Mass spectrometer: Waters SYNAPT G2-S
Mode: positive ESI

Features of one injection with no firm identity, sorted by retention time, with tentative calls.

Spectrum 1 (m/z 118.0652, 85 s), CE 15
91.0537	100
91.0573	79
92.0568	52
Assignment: The ion is C8H8N+. Possibly formed in the source. The spectrum may be mixed.

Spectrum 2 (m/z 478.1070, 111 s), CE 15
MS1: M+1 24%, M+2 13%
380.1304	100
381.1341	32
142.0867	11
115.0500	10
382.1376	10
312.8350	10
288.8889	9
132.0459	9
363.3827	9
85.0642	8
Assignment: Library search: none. Formula: undetermined.

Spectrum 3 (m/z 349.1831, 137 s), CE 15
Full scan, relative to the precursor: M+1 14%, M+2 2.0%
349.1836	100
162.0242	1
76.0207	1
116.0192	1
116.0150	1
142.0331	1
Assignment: Tentative composition C14H30NaO8+. Another ion of the same compound would help confirm this.

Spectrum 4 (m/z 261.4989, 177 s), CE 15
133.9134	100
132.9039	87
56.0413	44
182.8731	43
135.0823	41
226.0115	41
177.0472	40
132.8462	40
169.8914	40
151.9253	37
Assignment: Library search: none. Formula: undetermined. The spectrum may be mixed.

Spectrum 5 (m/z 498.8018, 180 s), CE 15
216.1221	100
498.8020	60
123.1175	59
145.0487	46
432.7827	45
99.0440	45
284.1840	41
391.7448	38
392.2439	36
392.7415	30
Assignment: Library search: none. Formula: undetermined. The spectrum may be mixed.

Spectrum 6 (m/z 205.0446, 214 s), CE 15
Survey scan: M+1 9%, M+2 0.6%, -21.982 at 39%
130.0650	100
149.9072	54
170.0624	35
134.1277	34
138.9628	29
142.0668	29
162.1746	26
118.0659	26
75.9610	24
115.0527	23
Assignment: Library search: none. Formula: undetermined.

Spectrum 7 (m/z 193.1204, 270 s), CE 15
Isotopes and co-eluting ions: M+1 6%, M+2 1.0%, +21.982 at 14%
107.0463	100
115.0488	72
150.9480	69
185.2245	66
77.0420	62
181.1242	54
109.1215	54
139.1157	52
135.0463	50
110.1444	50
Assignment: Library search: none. Formula: undetermined.

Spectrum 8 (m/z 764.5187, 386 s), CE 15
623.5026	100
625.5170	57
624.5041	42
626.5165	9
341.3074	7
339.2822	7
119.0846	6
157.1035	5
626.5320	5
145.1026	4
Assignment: The ion is C43H75NO8P+. The spectrum may be mixed.

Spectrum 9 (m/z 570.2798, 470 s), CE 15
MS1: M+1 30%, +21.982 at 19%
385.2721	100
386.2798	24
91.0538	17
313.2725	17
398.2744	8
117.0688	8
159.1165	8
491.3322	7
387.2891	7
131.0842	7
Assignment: Tentative composition C28H45NO9P+. A better scan would help confirm this.

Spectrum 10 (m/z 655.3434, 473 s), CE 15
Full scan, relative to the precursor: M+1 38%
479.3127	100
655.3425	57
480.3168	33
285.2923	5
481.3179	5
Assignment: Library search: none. Formula: undetermined. Neutral losses: C6H8O6 to 479.3127.

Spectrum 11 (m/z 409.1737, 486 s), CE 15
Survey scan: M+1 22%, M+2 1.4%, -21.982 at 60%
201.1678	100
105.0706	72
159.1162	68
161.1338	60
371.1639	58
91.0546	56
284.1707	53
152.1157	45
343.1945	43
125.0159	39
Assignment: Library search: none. Formula: undetermined.

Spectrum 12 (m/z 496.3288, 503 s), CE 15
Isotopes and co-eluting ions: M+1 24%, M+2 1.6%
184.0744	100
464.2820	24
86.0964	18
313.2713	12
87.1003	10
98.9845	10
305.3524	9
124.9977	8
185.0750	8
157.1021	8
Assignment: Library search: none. Formula: undetermined.

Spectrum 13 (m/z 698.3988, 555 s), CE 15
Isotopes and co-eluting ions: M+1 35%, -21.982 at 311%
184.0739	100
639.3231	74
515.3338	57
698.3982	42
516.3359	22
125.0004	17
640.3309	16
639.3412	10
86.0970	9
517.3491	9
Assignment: Tentative composition C34H62NNaO10P+. Another ion of the same compound would help confirm this.

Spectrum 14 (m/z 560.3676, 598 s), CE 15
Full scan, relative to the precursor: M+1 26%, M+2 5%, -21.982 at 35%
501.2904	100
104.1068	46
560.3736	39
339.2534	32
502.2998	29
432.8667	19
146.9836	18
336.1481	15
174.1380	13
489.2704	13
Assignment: The ion is C27H56NNaO7P+.

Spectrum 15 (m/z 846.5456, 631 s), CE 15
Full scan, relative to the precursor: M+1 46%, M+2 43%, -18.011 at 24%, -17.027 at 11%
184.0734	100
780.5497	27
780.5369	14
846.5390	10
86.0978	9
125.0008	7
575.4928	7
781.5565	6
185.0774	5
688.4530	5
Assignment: Tentative composition C44H81NO12P+. A better scan would help confirm this.

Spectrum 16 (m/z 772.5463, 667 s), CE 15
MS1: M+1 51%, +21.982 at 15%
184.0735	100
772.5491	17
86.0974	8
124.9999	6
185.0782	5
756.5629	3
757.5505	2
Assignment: Likely the lipid PC 34:3;O (C42H78NO9P, [M+H]+).

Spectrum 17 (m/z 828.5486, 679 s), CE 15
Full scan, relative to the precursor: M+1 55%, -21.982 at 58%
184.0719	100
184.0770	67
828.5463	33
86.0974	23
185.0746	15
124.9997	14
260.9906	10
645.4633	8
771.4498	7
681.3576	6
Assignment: Tentative composition C48H79NO8P+. A better scan would help confirm this.

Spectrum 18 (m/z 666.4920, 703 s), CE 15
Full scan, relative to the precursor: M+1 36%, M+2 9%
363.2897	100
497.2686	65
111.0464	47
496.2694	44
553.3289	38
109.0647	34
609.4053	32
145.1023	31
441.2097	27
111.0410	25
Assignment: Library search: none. Formula: undetermined.

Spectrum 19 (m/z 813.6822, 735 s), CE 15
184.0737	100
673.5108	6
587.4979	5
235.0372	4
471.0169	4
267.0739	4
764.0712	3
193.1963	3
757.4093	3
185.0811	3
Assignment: Fragments: 235.0372 C8H12O6P+, 184.0737 C5H15NO4P+. Ion C47H94N2O6P+, likely [M+H]+ of C47H93N2O6P; structure open. Likely class: Sphingolipids. The spectrum may be mixed.

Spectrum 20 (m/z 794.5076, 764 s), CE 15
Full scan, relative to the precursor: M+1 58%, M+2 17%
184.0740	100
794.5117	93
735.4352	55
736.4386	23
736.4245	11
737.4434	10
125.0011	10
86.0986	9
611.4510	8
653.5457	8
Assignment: Likely the lipid PC 34:3 (C42H78NO8P, [M+K]+). Another ion of the same compound would help confirm this.

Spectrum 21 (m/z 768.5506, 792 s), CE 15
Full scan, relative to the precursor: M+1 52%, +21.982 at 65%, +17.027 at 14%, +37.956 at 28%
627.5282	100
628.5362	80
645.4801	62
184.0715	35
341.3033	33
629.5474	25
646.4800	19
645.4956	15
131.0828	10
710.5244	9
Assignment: Tentative composition C43H79NO8P+.

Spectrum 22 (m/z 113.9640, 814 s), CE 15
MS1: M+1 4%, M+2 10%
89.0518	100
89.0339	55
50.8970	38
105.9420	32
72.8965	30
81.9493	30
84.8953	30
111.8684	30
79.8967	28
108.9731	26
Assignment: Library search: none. Formula: undetermined.
